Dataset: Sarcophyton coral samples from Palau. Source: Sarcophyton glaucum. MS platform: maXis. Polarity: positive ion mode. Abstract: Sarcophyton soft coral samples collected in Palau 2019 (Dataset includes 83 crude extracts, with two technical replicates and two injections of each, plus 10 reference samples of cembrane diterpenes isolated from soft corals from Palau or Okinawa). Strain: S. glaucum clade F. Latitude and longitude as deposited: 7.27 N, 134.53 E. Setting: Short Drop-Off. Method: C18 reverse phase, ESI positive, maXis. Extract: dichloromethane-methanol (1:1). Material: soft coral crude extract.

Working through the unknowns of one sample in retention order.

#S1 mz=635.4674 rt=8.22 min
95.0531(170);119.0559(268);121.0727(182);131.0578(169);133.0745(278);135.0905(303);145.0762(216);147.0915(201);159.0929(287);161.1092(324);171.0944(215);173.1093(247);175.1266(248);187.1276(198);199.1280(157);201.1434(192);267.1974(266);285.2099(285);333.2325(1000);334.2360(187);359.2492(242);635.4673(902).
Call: By mass alone: 147.0915 C9H11N2+, 145.0762 C9H9N2+.

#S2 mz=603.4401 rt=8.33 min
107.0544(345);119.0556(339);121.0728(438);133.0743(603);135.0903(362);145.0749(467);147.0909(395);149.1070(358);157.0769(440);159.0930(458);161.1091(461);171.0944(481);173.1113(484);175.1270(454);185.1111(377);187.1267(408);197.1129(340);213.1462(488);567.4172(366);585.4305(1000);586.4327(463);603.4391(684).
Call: Losses from the precursor: 2 H2O to 567.4172. By mass alone: 149.1070 C9H13N2+.

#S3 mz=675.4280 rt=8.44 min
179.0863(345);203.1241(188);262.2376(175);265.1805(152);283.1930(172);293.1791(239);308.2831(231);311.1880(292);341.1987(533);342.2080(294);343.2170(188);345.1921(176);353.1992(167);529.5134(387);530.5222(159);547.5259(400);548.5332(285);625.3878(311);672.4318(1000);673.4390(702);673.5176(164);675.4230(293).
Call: Not annotated.

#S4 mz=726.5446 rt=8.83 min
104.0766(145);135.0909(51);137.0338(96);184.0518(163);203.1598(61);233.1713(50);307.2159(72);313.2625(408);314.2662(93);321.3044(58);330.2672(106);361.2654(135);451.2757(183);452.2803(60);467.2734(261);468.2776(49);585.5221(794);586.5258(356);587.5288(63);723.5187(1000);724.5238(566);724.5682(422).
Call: Composition C41H77NO7P+; not identified further. A better scan would help confirm this.

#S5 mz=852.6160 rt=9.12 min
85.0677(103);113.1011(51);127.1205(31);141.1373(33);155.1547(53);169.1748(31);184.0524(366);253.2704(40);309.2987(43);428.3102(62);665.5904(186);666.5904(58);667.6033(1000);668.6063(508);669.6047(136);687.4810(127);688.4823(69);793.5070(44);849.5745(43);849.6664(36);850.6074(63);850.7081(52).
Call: Tentative composition C48H87NO9P+. Estimated probability 0.52.
Assigned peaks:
- 667.6033 C45H79O3+
- 669.6047 C41H81O6+

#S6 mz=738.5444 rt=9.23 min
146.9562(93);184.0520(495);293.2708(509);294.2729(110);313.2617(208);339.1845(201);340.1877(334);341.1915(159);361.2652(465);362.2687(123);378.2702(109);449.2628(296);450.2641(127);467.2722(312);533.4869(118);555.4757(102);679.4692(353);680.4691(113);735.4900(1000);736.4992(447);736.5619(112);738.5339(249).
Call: Losses from the precursor: C3H9N to 679.4692.

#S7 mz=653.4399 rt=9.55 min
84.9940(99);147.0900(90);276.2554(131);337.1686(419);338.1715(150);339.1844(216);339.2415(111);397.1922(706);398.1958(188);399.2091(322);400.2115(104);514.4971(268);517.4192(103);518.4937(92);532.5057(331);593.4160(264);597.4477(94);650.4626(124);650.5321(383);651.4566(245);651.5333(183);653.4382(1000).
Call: Losses from the precursor: C2H4O2 to 593.4160.

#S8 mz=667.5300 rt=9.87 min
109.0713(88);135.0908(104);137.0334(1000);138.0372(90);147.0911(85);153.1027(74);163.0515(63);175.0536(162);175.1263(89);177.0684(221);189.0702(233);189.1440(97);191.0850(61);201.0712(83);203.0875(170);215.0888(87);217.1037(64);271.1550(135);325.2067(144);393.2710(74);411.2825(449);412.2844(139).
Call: By mass alone: 153.1027 C8H13N2O+, 147.0911 C9H11N2+.

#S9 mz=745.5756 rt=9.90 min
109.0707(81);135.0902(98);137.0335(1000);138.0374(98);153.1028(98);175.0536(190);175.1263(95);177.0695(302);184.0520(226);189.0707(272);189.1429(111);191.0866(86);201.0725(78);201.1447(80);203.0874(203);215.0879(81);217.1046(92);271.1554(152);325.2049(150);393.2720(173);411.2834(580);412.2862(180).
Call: By mass alone: 153.1028 C8H13N2O+.

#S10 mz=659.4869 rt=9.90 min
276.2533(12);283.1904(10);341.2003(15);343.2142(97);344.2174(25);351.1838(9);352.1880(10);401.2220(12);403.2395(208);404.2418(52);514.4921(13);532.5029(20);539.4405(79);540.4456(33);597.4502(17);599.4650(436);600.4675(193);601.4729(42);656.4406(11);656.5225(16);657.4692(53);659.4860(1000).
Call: Tentative composition C38H68NaO7+.

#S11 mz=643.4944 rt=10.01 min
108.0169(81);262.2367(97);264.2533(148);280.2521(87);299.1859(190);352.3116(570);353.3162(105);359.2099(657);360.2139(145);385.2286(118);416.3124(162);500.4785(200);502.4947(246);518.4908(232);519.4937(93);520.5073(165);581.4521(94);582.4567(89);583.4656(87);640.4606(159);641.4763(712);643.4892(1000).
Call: Tentative composition C38H68NaO6+. A better scan would help confirm this.

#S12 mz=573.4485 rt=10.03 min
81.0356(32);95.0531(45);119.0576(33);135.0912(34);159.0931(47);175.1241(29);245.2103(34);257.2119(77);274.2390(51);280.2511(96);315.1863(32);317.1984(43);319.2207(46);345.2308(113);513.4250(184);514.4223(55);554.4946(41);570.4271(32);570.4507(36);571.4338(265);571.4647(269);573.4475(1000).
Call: Losses from the precursor: C2H4O2 to 513.4250. By mass alone: 135.0912 C8H11N2+.

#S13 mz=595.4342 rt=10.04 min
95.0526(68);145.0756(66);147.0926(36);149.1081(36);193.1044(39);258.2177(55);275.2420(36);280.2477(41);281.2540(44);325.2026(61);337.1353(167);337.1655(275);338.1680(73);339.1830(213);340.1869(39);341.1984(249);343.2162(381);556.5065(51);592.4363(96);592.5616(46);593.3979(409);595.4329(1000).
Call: By mass alone: 145.0756 C9H9N2+.

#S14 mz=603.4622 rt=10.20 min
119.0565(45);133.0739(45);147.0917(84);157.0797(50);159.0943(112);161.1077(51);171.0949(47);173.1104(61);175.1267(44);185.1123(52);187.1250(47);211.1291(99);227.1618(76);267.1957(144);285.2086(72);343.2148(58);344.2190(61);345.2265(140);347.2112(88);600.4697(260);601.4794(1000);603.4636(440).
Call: By mass alone: 161.1077 C10H13N2+, 147.0917 C9H11N2+.

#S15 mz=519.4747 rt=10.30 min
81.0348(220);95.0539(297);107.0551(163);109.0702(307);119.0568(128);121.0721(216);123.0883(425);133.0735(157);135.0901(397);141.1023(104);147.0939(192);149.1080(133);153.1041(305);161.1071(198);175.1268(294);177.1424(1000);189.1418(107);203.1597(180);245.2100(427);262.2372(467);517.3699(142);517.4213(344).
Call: By mass alone: 161.1071 C10H13N2+, 141.1023 C7H13N2O+.

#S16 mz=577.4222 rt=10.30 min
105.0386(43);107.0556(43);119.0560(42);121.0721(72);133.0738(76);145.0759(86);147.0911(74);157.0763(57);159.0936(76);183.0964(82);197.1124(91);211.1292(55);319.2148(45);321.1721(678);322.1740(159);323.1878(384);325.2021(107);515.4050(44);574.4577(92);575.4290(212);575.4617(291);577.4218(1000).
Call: By mass alone: 157.0763 C10H9N2+, 147.0911 C9H11N2+, 145.0759 C9H9N2+.

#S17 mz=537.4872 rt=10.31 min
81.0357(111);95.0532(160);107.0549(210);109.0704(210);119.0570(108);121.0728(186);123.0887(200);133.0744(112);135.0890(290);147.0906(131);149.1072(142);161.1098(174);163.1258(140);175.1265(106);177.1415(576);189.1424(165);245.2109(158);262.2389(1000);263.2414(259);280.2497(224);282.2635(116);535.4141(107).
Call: By mass alone: 149.1072 C9H13N2+.

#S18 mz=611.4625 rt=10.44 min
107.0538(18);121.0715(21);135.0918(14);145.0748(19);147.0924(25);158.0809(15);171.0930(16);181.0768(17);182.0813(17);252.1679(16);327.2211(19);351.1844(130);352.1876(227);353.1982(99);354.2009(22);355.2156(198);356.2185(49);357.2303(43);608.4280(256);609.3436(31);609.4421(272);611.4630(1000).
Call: By mass alone: 158.0809 C7H12NO3+, 135.0918 C8H11N2+.

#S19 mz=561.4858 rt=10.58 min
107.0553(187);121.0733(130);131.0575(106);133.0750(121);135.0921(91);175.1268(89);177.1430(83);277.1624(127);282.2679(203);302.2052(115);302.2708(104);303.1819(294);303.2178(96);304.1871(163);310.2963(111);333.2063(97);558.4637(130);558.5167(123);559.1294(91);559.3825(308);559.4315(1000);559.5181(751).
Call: By mass alone: 135.0921 C8H11N2+.

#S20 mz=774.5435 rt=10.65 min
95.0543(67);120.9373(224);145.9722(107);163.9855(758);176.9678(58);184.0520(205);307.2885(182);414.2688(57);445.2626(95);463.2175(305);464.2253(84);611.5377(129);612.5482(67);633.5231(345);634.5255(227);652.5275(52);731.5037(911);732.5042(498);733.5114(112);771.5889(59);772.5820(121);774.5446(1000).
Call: Tentative composition C45H77NO7P+. A better scan would help confirm this.

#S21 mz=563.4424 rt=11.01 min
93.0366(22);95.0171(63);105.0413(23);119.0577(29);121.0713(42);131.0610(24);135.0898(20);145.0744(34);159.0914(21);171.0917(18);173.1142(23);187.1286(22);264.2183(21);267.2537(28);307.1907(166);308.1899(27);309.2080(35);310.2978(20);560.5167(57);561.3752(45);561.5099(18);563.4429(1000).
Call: By mass alone: 171.0917 C11H11N2+, 159.0914 C10H11N2+.

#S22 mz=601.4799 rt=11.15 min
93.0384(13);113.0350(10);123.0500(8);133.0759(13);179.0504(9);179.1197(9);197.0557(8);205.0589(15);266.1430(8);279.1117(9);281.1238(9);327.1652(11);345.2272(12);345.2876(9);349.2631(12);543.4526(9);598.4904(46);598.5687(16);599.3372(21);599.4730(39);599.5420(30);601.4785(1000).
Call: By mass alone: 133.0759 C8H9N2+, 113.0350 C4H5N2O2+.
